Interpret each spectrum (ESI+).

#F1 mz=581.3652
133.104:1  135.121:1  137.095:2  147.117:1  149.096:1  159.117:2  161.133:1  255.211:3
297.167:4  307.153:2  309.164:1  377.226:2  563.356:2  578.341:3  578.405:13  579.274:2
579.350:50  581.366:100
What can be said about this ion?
Ion formula probably C40H45N4+. Elutes at 269 s.

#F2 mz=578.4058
114.091:1 [C6H12NO+]  121.102:1 [C9H13+]  127.112:1 [C8H15O+]  143.107:1 [C8H15O2+]  145.103:1  147.118:2  153.091:1 [C9H13O2+]  161.131:4
194.081:1 [C10H12NO3+]  212.094:1  255.211:12 [C19H27+]  256.214:3  273.225:2  435.275:3 [C25H39O6+ loss of C8H17NO]  436.276:1  560.395:8 [C33H54NO6+ loss of H2O]
561.401:4  578.406:100 [precursor]
Annotation?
[M+H]+ of C33H55NO7; a weak lead is CC1CCC2(NC1)OC1CC3C4CCC5CC(OC6OC(CO)C(O)C(O)C6O)CCC5(C)C4CCC3(C)C1C2C or something close to it. Likely class: Steroids and steroid derivatives. Elutes at 272 s.
Structure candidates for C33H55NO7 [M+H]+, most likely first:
  CC1CCC2(NC1)OC1CC3C4CCC5CC(OC6OC(CO)C(O)C(O)C6O)CCC5(C)C4CCC3(C)C1C2C 0.69
  none of these 0.31

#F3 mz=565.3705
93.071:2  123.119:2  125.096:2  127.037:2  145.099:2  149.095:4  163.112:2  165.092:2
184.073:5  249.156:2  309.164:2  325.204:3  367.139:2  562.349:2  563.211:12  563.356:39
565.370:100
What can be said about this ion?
Ion formula probably C28H49N6O6+. Another ion of the same compound would help confirm this. Elutes at 278 s.

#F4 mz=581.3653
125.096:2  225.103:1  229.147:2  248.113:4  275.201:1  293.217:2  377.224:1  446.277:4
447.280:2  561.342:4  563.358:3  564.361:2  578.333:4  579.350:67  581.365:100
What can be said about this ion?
No annotation. Elutes at 282 s.

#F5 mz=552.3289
104.108:23 [C5H14NO+]  105.107:4  109.102:2  124.999:7 [C2H6O4P+]  125.097:3  149.097:3  165.092:4  166.089:3
179.107:3  184.073:100 [C5H15NO4P+]  185.075:5  258.110:7 [C8H21NO6P+]  534.319:14 [C26H49NO8P+ loss of H2O]  535.321:4  549.273:3  549.370:7
550.373:5  552.331:51 [precursor]
What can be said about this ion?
A weak lead: LPC 18:2;O2, C26H50NO9P, [M+H]+. Elutes at 287 s.

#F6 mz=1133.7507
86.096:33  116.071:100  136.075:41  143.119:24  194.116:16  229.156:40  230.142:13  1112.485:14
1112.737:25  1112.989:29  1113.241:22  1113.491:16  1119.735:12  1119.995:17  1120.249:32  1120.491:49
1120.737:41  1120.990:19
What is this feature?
Small ions: 116.071 C5H10NO2+, 86.096 C5H12N+. Elutes at 305 s.

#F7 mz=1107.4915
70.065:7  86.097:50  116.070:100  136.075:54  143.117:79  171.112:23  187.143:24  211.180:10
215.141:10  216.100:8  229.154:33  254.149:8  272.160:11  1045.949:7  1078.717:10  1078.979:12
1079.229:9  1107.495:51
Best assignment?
Small ions: 116.070 C5H10NO2+, 86.097 C5H12N+, 70.065 C4H8N+. Elutes at 318 s.

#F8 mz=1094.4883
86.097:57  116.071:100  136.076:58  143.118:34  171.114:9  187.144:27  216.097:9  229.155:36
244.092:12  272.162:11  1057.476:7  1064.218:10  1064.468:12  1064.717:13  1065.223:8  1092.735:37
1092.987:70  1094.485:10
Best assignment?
Small ions: 143.118 C7H15N2O+, 136.076 C8H10NO+, 116.071 C5H10NO2+, 86.097 C5H12N+. Elutes at 319 s.

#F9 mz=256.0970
105.058:6  106.065:41 [C7H8N+ loss of C8H6O3]  107.068:9  108.045:32 [C6H6NO+ loss of C9H8O2]  108.082:4 [C7H10N+ loss of C8H4O3]  109.049:6  115.049:5  134.061:100 [C8H8NO+ loss of C7H6O2]
135.061:13  152.070:25 [C8H10NO2+ loss of C7H4O]  165.070:9 [C13H9+ loss of C2H5NO3]  167.073:6  180.075:13  180.099:8  181.087:9  182.097:25 [C13H12N+ loss of C2H2O3]
208.098:7  210.093:5
What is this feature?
Likely formula C15H13NO3 ([M+H]+, ion C15H14NO3+). Elutes at 320 s.

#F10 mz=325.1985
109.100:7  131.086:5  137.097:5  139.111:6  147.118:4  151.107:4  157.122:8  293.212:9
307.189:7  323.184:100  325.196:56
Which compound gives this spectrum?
Ranked ion formulas (unconfirmed): C22H29S+ (38% of fragment height). Elutes at 325 s.

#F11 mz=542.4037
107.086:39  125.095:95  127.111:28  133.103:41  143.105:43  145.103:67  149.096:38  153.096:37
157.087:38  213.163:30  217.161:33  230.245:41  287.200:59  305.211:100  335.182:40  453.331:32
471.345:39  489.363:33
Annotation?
Ion formula probably C30H56NO7+. This scan alone may not settle the call. Some main peaks are unassigned, so the spectrum may be mixed. Elutes at 345 s.

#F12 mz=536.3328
86.096:3  104.107:18 [C5H14NO+]  124.998:6  143.105:3  163.109:3  184.074:100 [C5H15NO4P+]  185.073:6  258.107:3
497.268:4  500.314:3  518.328:34  519.326:13  533.334:6  533.379:25  534.386:15
Annotation?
Likely formula C26H50NO8P ([M+H]+, ion C26H51NO8P+). Likely class: Glycerophospholipids. This scan alone may not settle the call. Elutes at 347 s.

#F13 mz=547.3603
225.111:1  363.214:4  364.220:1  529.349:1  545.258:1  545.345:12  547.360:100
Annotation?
Ion formula probably C30H52NaO7+. Elutes at 349 s.

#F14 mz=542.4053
107.085:19 [C8H11+]  109.099:18  121.102:26  125.096:22 [C8H13O+]  127.111:15 [C8H15O+]  133.103:15  143.106:44 [C8H15O2+]  145.102:20 [C11H13+]
149.133:22 [C11H17+]  151.112:16 [C10H15O+]  159.114:14  167.143:100 [C11H19O+]  168.144:20  173.134:16  259.168:16 [C17H23O2+]  305.212:25
471.341:18  489.354:21
Identity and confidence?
Ion formula probably C30H56NO7+. Elutes at 349 s.

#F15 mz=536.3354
86.096:2  104.107:18 [C5H14NO+]  105.112:2  121.101:2  125.000:3  147.116:3  184.073:100 [C5H15NO4P+]  185.079:6
497.270:3  498.269:2  500.314:3  516.306:2  518.321:14  519.328:5  533.294:2  533.381:15
534.321:20  534.386:6
Best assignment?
A weak lead: LPC 18:2;O, C26H50NO8P, [M+H]+. Elutes at 349 s.

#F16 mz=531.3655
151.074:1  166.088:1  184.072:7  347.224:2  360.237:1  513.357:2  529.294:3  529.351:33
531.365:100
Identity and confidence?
Ion formula probably C30H52NaO6+. Elutes at 358 s.

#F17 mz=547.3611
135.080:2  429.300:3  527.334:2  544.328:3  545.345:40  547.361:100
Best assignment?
Ion formula probably C30H52NaO7+. Elutes at 359 s.

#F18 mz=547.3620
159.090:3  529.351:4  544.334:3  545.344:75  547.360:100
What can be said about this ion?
Ion formula probably C30H52NaO7+. Elutes at 362 s.

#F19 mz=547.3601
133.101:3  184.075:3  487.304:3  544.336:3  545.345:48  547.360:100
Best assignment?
Ion formula probably C30H52NaO7+. Elutes at 364 s.

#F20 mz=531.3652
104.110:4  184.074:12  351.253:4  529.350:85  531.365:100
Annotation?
Ion formula probably C30H52NaO6+. Elutes at 369 s.

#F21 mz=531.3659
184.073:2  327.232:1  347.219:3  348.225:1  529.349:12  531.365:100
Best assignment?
Ion formula probably C30H52NaO6+. Elutes at 381 s.

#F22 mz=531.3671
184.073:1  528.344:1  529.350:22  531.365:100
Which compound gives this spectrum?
Ion formula probably C30H52NaO6+. Elutes at 390 s.

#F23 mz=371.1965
109.100:5 [C8H13+]  126.124:4  195.099:10 [C9H16NaO3+ loss of C9H17ClO]  209.116:15 [C10H18NaO3+ loss of C8H15ClO]  261.101:4  294.245:8  330.219:5  335.220:100 [C18H32NaO4+ loss of HCl]
336.220:18  369.203:3  371.193:6 [precursor]
Identity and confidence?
Likely formula C18H33ClO4 ([M+Na]+, ion C18H33ClNaO4+). Elutes at 391 s.

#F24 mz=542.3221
86.097:7 [C5H12N+]  95.088:3  107.086:3  109.102:5 [C8H13+]  119.087:3  146.982:100 [C2H5NaO4P+]  147.116:3  147.987:3
164.990:5  337.274:66 [C21H37O3+]  338.277:18  339.280:4  359.254:9  360.260:3  483.248:63 [C23H41NaO7P+ loss of C3H9N]  484.253:18
485.252:2  542.322:28 [precursor]
Identity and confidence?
Likely formula C26H50NO7P ([M+Na]+, ion C26H50NNaO7P+). Likely class: Glycerophospholipids. Elutes at 401 s.

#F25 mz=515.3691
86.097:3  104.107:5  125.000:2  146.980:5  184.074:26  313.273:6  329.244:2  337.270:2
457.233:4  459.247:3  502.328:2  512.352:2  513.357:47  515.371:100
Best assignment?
Small ions: 104.107 C5H14NO+, 86.097 C5H12N+. Elutes at 412 s.

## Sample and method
Source given for the study: food metagenome
Instrument: maXis
Material: tomato
Method: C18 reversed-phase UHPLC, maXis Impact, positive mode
Extract: ethanol
Project: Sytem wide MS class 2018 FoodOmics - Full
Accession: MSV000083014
